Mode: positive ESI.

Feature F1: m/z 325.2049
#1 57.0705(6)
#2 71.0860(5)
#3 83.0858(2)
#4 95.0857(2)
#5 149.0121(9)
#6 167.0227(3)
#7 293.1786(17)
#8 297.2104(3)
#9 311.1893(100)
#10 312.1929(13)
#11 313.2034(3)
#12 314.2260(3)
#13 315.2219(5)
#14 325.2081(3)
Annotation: Neutral losses: CH4O to 293.1786. By mass alone: 57.0705 C4H9+. RT = 1400 s

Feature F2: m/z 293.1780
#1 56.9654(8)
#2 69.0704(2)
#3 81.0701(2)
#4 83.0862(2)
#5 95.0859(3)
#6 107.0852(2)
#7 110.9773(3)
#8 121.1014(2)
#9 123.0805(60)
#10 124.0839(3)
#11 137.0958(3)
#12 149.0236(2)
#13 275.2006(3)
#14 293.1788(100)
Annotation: Ranked ion formulas (unconfirmed): C14H29O4S+ (score 0.66, explains 57%). If right, neutral C14H28O4S, [M+H]+. RT = 1400 s

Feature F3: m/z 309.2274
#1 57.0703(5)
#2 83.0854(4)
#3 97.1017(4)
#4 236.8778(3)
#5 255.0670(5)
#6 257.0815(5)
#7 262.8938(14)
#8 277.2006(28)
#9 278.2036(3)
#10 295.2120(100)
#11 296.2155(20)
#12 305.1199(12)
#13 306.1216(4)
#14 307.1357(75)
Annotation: Neutral losses: CH4O to 277.2006. Tentative composition C15H33O6+. The call may need more than this one scan. Estimated probability 0.63. RT = 1400 s.
Ranked candidates for C15H32O6 [M+H]+: PPG (5), CC(O)COC(C)COC(C)COC(C)COC(C)CO, p=10%; OCCCOCCCOCCCOCCCOCCCO, p=9%; CC(O)COCC(C)OC(C)COCC(C)OC(C)CO, p=3%; other, p=78%

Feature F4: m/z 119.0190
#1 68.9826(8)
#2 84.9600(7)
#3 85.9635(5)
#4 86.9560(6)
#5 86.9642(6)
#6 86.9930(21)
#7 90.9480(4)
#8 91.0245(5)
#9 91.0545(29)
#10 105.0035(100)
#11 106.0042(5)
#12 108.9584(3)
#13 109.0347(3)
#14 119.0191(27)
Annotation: Probably not a sample metabolite as such: magnesium adduct ion, MgC2H7O4+. Estimated probability 0.97. RT = 1401 s

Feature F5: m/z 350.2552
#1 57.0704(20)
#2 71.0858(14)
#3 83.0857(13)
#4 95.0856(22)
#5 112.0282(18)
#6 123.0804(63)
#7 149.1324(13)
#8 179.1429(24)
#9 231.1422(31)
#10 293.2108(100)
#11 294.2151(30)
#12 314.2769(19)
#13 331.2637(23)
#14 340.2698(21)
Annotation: By mass alone: 149.1324 C11H17+, 123.0804 C8H11O+, 95.0856 C7H11+, 71.0858 C5H11+, 57.0704 C4H9+. RT = 1401 s

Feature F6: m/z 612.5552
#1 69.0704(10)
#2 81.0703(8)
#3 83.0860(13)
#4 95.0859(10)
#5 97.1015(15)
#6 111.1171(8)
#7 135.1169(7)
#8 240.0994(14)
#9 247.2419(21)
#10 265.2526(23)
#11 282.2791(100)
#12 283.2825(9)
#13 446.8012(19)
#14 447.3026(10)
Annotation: Tentative composition C37H74NO5+. Estimated probability 0.83. RT = 1402 s

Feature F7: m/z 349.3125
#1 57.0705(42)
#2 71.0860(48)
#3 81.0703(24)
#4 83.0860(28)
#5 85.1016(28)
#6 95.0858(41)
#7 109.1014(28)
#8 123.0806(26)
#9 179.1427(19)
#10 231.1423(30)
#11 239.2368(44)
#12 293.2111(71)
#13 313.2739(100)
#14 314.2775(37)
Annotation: By mass alone: 109.1014 C8H13+, 95.0858 C7H11+, 83.0860 C6H11+, 71.0860 C5H11+, 57.0705 C4H9+. RT = 1402 s

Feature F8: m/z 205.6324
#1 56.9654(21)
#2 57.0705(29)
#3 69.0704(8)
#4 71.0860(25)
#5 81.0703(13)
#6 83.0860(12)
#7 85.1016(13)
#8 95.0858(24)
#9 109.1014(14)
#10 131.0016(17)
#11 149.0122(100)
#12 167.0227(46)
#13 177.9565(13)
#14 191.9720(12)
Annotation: No annotation. RT = 1402 s

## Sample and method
Source: Pavona decussata
Instrument: ThermoTM Q-ExactiveTM mass spectrometer
Study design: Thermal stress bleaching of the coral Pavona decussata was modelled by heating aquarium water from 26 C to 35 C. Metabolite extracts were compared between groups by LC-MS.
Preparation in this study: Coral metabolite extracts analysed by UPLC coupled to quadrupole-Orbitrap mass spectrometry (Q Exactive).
Sample metadata: material: coral
Dataset: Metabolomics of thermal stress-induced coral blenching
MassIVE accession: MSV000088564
